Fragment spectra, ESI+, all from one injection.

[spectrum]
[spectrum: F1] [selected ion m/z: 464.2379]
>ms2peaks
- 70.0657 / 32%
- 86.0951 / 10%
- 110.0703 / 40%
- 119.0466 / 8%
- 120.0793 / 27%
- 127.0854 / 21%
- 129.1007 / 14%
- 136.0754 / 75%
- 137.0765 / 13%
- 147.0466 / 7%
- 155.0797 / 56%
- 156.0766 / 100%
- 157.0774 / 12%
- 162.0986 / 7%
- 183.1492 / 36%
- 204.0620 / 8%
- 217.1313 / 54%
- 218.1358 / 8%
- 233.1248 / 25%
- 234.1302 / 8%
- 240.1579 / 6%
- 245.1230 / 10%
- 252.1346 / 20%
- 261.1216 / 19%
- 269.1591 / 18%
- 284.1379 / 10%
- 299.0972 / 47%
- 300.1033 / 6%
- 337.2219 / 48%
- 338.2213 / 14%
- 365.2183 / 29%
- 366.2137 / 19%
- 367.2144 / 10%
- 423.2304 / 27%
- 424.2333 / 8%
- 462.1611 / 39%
Low-mass fragments fit 110.0703 C5H8N3+, 70.0657 C4H8N+. Commonly read as 110.0703 (histidine immonium), 70.0657 (proline immonium), though other structures fit. RT = 3.9 min

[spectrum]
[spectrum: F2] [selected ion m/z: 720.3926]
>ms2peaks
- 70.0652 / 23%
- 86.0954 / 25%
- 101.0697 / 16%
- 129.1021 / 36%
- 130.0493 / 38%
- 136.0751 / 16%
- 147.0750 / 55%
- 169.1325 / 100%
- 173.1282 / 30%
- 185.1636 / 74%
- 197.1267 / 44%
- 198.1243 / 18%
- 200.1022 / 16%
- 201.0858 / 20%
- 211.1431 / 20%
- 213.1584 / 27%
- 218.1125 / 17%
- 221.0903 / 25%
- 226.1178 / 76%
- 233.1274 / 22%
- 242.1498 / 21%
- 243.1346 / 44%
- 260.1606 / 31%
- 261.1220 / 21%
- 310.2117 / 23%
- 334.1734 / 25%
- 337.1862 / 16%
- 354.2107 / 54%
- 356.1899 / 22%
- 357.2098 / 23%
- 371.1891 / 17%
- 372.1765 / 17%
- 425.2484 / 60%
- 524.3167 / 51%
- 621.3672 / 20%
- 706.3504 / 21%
Low-mass fragments fit 130.0493 C5H8NO3+, 86.0954 C5H12N+, 70.0652 C4H8N+. Commonly read as 86.0954 (leucine or isoleucine immonium), 70.0652 (proline immonium), though other structures fit. RT = 3.9 min

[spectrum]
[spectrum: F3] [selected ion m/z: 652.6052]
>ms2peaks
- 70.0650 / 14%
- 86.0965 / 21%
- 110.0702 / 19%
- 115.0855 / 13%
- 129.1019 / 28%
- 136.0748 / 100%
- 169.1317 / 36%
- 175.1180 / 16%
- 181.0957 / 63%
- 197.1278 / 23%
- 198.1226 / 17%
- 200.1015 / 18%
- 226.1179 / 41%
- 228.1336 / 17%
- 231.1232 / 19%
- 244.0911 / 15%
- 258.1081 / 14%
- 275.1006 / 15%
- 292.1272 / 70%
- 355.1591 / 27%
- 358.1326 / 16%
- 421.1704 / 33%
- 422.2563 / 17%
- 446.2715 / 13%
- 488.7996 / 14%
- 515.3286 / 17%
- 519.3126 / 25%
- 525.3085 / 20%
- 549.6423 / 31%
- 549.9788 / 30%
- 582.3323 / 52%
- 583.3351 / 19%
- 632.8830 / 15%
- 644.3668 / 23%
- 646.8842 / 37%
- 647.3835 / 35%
Low-mass fragments fit 115.0855 C5H11N2O+, 110.0702 C5H8N3+, 86.0965 C5H12N+, 70.0650 C4H8N+. Commonly read as 110.0702 (histidine immonium), 86.0965 (leucine or isoleucine immonium), though other structures fit. RT = 3.8 min

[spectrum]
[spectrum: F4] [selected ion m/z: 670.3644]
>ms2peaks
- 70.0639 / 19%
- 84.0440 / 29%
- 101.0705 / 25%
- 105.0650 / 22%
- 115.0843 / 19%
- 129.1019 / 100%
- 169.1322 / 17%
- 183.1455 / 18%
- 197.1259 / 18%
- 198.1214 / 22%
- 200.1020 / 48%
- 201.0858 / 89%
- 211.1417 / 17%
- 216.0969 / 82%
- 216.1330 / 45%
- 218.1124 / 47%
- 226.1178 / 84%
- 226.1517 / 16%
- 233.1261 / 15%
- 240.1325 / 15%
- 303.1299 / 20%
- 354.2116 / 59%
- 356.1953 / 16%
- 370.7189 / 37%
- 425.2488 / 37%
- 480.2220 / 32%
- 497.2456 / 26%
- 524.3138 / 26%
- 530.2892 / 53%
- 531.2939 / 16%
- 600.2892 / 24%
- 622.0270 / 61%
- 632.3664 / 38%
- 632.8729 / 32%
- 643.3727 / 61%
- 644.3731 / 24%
Low-mass fragments fit 105.0650 C3H9N2O2+, 101.0705 C4H9N2O+, 84.0440 C4H6NO+. Commonly read as 84.0440 (glutamate or glutamine fragment), though other structures fit. RT = 3.9 min

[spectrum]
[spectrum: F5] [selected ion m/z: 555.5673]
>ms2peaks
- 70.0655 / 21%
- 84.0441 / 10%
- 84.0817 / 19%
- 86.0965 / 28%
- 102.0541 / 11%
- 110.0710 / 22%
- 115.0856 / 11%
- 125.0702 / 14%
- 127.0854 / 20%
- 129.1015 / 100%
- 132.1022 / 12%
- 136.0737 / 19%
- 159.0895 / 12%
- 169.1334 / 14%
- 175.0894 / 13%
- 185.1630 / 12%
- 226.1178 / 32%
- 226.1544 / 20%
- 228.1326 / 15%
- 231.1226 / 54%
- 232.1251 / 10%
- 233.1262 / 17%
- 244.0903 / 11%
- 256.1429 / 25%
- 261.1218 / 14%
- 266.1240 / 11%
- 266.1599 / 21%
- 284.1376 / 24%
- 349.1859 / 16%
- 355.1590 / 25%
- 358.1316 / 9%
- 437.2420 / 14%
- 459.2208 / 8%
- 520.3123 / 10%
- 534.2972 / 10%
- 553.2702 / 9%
Low-mass fragments fit 132.1022 C6H14NO2+, 115.0856 C5H11N2O+, 102.0541 C4H8NO2+, 86.0965 C5H12N+, 84.0441 C4H6NO+, 70.0655 C4H8N+. Commonly read as 86.0965 (leucine or isoleucine immonium), 70.0655 (proline immonium), though other structures fit. RT = 3.9 min

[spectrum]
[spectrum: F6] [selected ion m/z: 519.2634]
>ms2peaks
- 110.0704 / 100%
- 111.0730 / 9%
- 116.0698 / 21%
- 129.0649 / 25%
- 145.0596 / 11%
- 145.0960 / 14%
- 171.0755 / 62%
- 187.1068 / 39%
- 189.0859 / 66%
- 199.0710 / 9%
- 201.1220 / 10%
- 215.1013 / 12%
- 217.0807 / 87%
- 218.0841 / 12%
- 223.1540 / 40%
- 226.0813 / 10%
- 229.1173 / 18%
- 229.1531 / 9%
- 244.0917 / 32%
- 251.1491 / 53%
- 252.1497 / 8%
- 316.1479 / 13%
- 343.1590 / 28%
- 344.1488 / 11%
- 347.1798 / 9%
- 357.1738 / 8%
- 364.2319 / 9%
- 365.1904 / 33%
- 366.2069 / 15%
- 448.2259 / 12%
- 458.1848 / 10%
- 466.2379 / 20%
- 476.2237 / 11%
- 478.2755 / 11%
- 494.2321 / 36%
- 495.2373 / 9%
Low-mass fragments fit 171.0755 C7H11N2O3+, 145.0960 C6H13N2O2+, 145.0596 C5H9N2O3+, 129.0649 C5H9N2O2+, 116.0698 C5H10NO2+, 110.0704 C5H8N3+. Commonly read as 110.0704 (histidine immonium), though other structures fit. RT = 3.9 min

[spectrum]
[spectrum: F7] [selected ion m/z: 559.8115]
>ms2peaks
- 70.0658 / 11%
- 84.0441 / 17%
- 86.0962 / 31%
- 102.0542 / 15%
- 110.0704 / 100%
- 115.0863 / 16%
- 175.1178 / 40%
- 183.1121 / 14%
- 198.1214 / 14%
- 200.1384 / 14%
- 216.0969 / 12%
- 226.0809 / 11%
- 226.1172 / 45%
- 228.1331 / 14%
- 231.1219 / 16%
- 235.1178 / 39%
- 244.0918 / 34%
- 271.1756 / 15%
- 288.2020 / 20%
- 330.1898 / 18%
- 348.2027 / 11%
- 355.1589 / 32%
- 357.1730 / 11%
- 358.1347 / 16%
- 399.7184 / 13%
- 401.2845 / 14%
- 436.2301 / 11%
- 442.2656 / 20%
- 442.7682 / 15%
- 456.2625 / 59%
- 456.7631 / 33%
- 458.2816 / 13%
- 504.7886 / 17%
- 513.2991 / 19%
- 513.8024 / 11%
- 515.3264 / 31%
Precursor loses CH2O2 to 513.8024. Low-mass fragments fit 115.0863 C5H11N2O+, 110.0704 C5H8N3+, 102.0542 C4H8NO2+, 86.0962 C5H12N+, 84.0441 C4H6NO+, 70.0658 C4H8N+. Commonly read as 110.0704 (histidine immonium), 86.0962 (leucine or isoleucine immonium), 84.0441 (glutamate or glutamine fragment), though other structures fit. RT = 3.8 min

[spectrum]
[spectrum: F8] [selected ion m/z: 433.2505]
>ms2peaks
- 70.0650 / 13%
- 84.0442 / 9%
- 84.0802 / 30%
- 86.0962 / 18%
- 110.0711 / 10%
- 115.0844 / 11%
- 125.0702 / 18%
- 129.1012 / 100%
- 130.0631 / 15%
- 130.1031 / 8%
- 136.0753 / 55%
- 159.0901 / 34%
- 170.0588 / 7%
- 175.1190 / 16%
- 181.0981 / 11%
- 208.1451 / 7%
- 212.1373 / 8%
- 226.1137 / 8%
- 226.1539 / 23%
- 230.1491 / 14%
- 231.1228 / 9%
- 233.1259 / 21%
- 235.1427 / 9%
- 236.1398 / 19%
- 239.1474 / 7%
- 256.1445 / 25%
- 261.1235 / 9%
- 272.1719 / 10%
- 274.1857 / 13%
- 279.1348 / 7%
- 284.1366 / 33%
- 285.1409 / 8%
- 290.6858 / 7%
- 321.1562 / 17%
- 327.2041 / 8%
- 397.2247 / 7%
Low-mass fragments fit 86.0962 C5H12N+, 84.0802 C5H10N+, 84.0442 C4H6NO+, 70.0650 C4H8N+. Commonly read as 86.0962 (leucine or isoleucine immonium), 84.0802 (lysine or pipecolate immonium), though other structures fit. RT = 3.9 min

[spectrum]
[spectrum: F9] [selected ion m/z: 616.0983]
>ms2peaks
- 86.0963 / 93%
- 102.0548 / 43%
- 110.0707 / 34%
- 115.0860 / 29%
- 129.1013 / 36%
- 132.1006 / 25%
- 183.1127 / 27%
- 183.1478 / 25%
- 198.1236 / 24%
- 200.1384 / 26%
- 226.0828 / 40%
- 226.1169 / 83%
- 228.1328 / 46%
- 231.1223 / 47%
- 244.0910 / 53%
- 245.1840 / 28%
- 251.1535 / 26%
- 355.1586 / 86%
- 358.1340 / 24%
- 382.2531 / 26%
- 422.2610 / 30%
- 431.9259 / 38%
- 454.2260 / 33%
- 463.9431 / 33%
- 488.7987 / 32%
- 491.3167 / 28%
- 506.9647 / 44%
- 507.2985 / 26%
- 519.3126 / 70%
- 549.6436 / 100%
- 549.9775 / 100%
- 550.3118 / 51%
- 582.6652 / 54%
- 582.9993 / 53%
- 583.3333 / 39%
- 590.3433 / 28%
Low-mass fragments fit 115.0860 C5H11N2O+, 110.0707 C5H8N3+, 102.0548 C4H8NO2+, 86.0963 C5H12N+. Commonly read as 110.0707 (histidine immonium), 86.0963 (leucine or isoleucine immonium), though other structures fit. RT = 3.9 min

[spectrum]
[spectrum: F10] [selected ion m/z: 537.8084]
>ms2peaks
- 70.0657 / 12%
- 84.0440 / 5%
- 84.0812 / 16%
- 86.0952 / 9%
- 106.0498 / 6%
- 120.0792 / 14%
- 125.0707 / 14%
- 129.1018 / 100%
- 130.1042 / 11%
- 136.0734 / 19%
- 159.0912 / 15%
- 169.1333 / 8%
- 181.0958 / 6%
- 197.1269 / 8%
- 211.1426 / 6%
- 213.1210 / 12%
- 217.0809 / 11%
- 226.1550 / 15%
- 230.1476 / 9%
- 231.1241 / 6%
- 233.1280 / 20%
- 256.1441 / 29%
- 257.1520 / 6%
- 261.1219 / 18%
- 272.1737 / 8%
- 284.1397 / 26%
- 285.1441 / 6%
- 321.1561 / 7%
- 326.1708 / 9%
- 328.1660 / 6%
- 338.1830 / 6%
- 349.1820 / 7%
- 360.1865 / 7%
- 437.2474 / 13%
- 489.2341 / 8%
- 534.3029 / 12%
Low-mass fragments fit 159.0912 C10H11N2+, 106.0498 C3H8NO3+, 84.0812 C5H10N+, 84.0440 C4H6NO+, 70.0657 C4H8N+. Commonly read as 84.0812 (lysine or pipecolate immonium), though other structures fit. RT = 3.9 min

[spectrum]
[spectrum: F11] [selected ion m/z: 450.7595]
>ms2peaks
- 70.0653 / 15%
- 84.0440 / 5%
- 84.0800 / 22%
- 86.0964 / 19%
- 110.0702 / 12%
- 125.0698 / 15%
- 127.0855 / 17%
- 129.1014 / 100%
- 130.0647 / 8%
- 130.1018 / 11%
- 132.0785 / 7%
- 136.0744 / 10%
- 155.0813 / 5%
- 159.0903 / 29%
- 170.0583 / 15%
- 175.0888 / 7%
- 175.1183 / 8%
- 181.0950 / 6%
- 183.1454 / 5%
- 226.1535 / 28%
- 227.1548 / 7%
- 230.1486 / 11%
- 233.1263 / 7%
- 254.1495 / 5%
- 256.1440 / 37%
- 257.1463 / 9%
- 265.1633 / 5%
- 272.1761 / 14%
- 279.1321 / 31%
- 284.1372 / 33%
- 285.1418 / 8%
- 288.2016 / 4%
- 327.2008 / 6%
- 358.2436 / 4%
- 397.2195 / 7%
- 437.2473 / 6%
Low-mass fragments fit 130.0647 C9H8N+, 110.0702 C5H8N3+, 86.0964 C5H12N+, 84.0800 C5H10N+, 84.0440 C4H6NO+, 70.0653 C4H8N+. Commonly read as 86.0964 (leucine or isoleucine immonium), 84.0800 (lysine or pipecolate immonium), though other structures fit. RT = 3.9 min

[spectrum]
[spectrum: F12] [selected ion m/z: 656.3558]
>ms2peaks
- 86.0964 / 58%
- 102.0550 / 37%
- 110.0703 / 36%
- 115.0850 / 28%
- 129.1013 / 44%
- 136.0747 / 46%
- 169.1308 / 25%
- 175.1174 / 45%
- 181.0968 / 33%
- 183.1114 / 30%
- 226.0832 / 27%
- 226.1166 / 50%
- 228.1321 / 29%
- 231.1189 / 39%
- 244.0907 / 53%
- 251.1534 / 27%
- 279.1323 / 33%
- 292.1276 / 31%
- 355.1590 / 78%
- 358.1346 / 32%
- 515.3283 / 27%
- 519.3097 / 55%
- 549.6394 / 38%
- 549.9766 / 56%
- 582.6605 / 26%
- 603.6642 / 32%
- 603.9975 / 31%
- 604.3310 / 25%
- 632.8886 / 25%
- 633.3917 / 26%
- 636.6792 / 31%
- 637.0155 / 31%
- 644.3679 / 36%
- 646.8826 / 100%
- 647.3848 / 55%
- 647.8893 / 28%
Low-mass fragments fit 110.0703 C5H8N3+, 102.0550 C4H8NO2+, 86.0964 C5H12N+. Commonly read as 110.0703 (histidine immonium), 86.0964 (leucine or isoleucine immonium), though other structures fit. RT = 3.9 min

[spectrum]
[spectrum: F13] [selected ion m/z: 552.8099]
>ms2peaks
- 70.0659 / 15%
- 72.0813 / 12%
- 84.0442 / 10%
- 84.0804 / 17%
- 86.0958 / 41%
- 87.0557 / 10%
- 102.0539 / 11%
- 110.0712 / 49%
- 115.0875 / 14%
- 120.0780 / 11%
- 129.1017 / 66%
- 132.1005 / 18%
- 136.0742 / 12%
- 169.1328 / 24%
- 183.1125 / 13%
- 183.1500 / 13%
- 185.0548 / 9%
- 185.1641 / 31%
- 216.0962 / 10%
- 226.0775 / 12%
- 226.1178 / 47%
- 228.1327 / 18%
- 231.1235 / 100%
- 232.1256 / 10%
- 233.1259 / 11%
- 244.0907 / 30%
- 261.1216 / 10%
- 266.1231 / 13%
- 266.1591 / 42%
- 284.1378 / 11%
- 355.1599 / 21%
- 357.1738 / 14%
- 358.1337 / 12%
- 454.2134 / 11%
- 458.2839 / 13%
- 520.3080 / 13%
Low-mass fragments fit 102.0539 C4H8NO2+, 87.0557 C3H7N2O+, 86.0958 C5H12N+, 84.0804 C5H10N+, 84.0442 C4H6NO+, 72.0813 C4H10N+, 70.0659 C4H8N+. Commonly read as 86.0958 (leucine or isoleucine immonium), 84.0804 (lysine or pipecolate immonium), 70.0659 (proline immonium), though other structures fit. RT = 3.9 min

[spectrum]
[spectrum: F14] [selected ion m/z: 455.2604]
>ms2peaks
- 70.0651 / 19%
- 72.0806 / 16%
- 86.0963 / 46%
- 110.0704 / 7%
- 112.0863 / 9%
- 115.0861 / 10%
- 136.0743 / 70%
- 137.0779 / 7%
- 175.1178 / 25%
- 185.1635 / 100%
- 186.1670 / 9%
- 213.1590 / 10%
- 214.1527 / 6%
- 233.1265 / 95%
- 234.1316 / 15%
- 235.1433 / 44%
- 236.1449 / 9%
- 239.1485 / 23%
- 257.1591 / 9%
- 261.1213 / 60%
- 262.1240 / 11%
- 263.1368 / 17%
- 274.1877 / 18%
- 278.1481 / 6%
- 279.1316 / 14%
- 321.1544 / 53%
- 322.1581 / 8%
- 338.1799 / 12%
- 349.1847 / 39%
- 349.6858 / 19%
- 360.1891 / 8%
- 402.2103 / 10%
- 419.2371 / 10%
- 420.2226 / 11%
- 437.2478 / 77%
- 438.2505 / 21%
Precursor loses H2O to 437.2478, H2O + NH3 to 420.2226. Low-mass fragments fit 115.0861 C5H11N2O+, 112.0863 C5H10N3+, 110.0704 C5H8N3+, 86.0963 C5H12N+, 72.0806 C4H10N+, 70.0651 C4H8N+. Commonly read as 86.0963 (leucine or isoleucine immonium), 70.0651 (proline immonium), though other structures fit. Tentative formulas, best first: C20H35N6O6+ (92% of fragment height). RT = 3.8 min

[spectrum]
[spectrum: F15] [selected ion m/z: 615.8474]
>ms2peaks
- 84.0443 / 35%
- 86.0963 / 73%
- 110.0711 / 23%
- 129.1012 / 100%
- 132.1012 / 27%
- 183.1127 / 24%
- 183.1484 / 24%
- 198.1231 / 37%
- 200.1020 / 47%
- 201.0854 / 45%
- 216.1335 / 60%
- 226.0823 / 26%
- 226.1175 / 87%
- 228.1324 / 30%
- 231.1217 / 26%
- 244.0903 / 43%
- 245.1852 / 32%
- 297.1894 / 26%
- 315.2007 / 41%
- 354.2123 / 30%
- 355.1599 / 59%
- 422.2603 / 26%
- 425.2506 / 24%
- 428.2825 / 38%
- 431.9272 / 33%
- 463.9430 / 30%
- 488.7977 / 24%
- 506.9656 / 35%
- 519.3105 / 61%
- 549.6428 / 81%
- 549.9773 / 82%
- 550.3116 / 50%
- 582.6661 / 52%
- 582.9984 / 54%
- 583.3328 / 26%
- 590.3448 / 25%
Low-mass fragments fit 86.0963 C5H12N+, 84.0443 C4H6NO+. Commonly read as 86.0963 (leucine or isoleucine immonium), 84.0443 (glutamate or glutamine fragment), though other structures fit. RT = 3.8 min

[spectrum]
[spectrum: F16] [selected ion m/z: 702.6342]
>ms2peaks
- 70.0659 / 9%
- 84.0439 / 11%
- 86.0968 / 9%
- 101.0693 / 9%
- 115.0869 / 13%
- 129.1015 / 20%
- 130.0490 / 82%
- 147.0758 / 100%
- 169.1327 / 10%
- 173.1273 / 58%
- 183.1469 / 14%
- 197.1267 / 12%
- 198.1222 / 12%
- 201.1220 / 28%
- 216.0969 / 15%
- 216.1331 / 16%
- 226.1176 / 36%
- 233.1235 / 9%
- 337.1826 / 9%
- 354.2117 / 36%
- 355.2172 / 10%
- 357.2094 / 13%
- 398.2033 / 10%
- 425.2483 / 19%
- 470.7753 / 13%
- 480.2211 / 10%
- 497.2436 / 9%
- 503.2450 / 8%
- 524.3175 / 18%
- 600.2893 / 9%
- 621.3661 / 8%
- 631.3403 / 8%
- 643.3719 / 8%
Low-mass fragments fit 147.0758 C5H11N2O3+, 130.0490 C5H8NO3+, 115.0869 C5H11N2O+, 86.0968 C5H12N+, 84.0439 C4H6NO+, 70.0659 C4H8N+. RT = 3.9 min

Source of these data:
Source given for the study: food metagenome
MS platform: maXis
Preparation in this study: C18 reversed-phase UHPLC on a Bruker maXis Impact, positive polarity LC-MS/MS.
Method: maXis Impact C18 RP-UHPLC positive mode
Setting: food
Material: cheese, brie
Data set: GFOP CMI workshop test data
Tags: CMI workshop
Repository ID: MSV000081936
